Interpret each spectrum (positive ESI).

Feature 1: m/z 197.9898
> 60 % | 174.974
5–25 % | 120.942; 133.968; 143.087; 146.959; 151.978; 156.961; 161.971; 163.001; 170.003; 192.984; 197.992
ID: Likely inorganic or metal-containing ion. Observed at 9.5 min.

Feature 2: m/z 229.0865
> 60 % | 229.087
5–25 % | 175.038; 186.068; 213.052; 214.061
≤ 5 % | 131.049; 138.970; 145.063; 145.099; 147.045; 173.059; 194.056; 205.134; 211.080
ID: Composition C14H13O3+; not identified further. Observed at 9.8 min.

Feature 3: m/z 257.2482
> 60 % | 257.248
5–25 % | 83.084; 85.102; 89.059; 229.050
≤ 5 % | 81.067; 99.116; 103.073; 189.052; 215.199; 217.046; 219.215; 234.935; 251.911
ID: Best ion formula, uncertain: C16H33O2+. Observed at 10.1 min.

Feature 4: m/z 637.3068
> 60 % | 637.307 [C33H51O8P2+ precursor]
25–60 % | 581.244 [C29H43O8P2+]
5–25 % | 337.024; 393.087 [C15H23O8P2+]; 525.184 [C25H35O8P2+]; 582.247
≤ 5 % | 147.118 [C11H15+]; 227.048; 239.048; 338.021; 394.093; 469.122 [C21H27O8P2+]; 526.180; 583.259 [C29H45O8P2+]
ID: Best ion formula, uncertain: C33H51O8P2+. Observed at 10.0 min.

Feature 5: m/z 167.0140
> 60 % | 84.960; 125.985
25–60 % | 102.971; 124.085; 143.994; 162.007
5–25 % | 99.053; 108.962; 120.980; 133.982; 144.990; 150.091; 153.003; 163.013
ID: Probably not a sample metabolite as such: manganese adduct ion, MnC6H10NO+. Observed at 9.9 min.

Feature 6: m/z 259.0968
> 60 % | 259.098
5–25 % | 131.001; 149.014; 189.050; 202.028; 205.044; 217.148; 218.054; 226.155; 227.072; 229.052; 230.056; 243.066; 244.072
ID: Best ion formula, uncertain: C15H15O4+. Observed at 10.2 min.

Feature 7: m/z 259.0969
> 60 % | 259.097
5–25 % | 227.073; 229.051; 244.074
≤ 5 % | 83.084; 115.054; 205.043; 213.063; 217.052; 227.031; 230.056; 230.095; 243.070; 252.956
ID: Composition C15H15O4+; not identified further. Observed at 9.7 min.

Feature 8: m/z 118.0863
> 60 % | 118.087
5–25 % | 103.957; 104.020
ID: Best ion formula, uncertain: C5H12NO2+. A better scan would help confirm this. Observed at 10.1 min.

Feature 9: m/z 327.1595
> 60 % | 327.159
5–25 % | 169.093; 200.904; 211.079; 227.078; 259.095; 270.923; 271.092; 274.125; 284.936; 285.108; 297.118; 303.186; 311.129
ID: Composition C20H23O4+; not identified further. A better scan would help confirm this. Much of the strong signal is not assigned to this ion. Observed at 10.2 min.

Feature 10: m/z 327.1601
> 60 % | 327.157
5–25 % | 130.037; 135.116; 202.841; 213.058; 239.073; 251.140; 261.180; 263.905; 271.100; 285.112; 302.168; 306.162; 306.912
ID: Best ion formula, uncertain: C20H23O4+. Much of the strong signal is not assigned to this ion. Observed at 9.7 min.

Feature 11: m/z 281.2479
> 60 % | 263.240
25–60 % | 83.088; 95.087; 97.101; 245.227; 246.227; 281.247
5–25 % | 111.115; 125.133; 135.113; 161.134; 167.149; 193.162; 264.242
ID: Composition C18H33O2+; not identified further. Observed at 9.6 min.

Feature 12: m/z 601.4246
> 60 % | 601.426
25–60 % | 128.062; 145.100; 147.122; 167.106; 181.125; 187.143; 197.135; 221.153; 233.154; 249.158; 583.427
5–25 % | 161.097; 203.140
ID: Best ion formula, uncertain: C40H57O4+. A better scan would help confirm this. Much of the strong signal is not assigned to this ion. Observed at 9.5 min.

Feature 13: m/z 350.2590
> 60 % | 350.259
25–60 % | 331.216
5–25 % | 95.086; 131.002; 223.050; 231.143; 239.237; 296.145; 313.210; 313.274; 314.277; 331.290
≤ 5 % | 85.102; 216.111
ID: Low-mass fragments fit 95.086 C7H11+, 85.102 C6H13+. No formula scored well. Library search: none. Observed at 9.3 min.

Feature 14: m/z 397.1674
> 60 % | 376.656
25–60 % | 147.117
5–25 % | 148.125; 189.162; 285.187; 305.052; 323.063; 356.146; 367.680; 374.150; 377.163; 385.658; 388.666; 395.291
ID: Mass differences fit HF to 377.163. No formula scored well. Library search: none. Observed at 10.0 min.

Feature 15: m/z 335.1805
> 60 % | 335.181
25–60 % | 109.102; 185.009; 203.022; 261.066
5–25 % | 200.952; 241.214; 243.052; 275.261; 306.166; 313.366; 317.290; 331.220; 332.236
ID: Low-mass fragments fit 109.102 C8H13+. No formula scored well. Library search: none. Observed at 10.0 min.

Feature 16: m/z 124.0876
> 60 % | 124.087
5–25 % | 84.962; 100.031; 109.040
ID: Best ion formula, uncertain: C6H10N3+. A better scan would help confirm this. Observed at 9.5 min.

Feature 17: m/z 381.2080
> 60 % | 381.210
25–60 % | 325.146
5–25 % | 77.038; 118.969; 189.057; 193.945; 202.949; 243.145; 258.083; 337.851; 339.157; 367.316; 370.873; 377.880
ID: Best ion formula, uncertain: C24H29O4+. A better scan would help confirm this. Observed at 9.9 min.

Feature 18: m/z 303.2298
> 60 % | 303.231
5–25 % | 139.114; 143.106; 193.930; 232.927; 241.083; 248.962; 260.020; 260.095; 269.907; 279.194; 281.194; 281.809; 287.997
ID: Composition C18H32NaO2+; not identified further. This ion alone may not settle the call. Observed at 9.6 min.

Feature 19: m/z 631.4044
> 60 % | 241.217 [C15H29O2+]
25–60 % | 245.138 [C12H21O5+]; 427.309 [C24H43O6+]
5–25 % | 187.098 [C9H15O4+]; 242.219; 246.142; 373.183; 428.310; 431.222; 472.813; 551.450; 600.120; 613.395 [C33H57O10+]; 614.403
ID: Likely formula C33H58O11 ([M+H]+, ion C33H59O11+). This ion alone may not settle the call. Observed at 10.0 min.

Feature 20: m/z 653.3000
> 60 % | 607.252 [C35H35N4O6+]
25–60 % | 608.264
5–25 % | 265.136 [C17H17N2O+]; 353.294; 441.209; 441.796; 447.211; 455.804; 529.221 [C32H33O7+]; 547.232; 548.237 [C30H34N3O7+]; 565.524; 573.793; 653.308
ID: Likely formula C37H40N4O7 ([M+H]+, ion C37H41N4O7+). Class: Tetrapyrroles and derivatives. A better scan would help confirm this. Observed at 9.5 min.

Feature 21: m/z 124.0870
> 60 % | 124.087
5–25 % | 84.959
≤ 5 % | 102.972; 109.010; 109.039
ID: Best ion formula, uncertain: C6H10N3+. Observed at 10.1 min.

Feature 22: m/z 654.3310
> 60 % | 637.305 [C33H51O8P2+]
25–60 % | 337.023; 581.243 [C29H43O8P2+]; 638.308
5–25 % | 147.118 [C11H15+]; 393.089 [C15H23O8P2+]; 525.179 [C25H35O8P2+]; 582.248; 639.314
≤ 5 % | 241.215; 413.178; 469.118; 526.196; 583.255 [C29H45O8P2+]
ID: Best ion formula, uncertain: C33H54NO8P2+. This spectrum alone may not be enough to confirm it. Observed at 10.0 min.

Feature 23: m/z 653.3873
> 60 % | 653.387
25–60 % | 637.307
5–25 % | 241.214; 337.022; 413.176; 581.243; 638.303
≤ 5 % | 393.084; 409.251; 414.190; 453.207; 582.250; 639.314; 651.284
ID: Composition C33H58NaO11+; not identified further. A better scan would help confirm this. Observed at 10.0 min.

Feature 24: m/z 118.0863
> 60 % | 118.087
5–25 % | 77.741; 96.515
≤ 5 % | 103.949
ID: Best ion formula, uncertain: C5H12NO2+. A better scan would help confirm this. Observed at 9.4 min.

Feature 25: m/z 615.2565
> 60 % | 539.245
25–60 % | 540.240; 615.260 [C34H40NaO9+ precursor]
5–25 % | 321.899; 348.966; 442.284; 487.242; 539.315; 541.186 [C30H30NaO8+]; 556.780; 583.241; 593.266; 612.341; 612.924
ID: Best ion formula, uncertain: C34H40NaO9+. Observed at 9.9 min.

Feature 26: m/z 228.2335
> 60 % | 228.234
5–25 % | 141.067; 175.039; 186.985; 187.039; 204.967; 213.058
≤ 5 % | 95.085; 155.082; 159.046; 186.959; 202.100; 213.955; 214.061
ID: Best ion formula, uncertain: C14H30NO+. A better scan would help confirm this. Observed at 9.5 min.

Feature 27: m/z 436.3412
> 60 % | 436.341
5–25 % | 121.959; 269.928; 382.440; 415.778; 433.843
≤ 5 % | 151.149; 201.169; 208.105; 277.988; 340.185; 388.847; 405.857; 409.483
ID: Composition C24H47NNaO4+; not identified further. This ion alone may not settle the call. Observed at 9.8 min.

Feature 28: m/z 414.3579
> 60 % | 104.071 [C4H10NO2+]; 414.360 [C24H48NO4+ precursor]
25–60 % | 396.350 [C24H46NO3+]
5–25 % | 83.086 [C6H11+]; 97.102 [C7H13+]; 111.118 [C8H15+]; 275.275; 293.290; 311.299; 368.874; 383.333; 387.888; 388.880; 397.346
ID: Composition C24H48NO4+; not identified further. A better scan would help confirm this. Observed at 9.8 min.

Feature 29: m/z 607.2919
> 60 % | 607.291 [C36H39N4O5+ precursor]
5–25 % | 533.255 [C33H33N4O3+]; 535.268 [C33H35N4O3+]
≤ 5 % | 419.224; 447.220; 460.225; 461.228 [C31H29N2O2+]; 462.237 [C27H32N3O4+]; 476.259; 505.238; 506.220; 519.248; 534.258; 536.279 [C35H38NO4+]
ID: Likely formula C36H38N4O5 ([M+H]+, ion C36H39N4O5+). A better scan would help confirm this. Observed at 10.2 min.

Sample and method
Species: Citrus sinensis
Mass spectrometer: maXis 4G
Preparation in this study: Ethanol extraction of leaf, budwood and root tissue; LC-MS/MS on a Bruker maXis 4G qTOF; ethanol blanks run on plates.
Genotype: rootstock Swingle
Disease rating: 5
Material: Budwood
Strain: Hamlin scion
Health: Sick
Extract: ethanol
Setting: orchard grove
Data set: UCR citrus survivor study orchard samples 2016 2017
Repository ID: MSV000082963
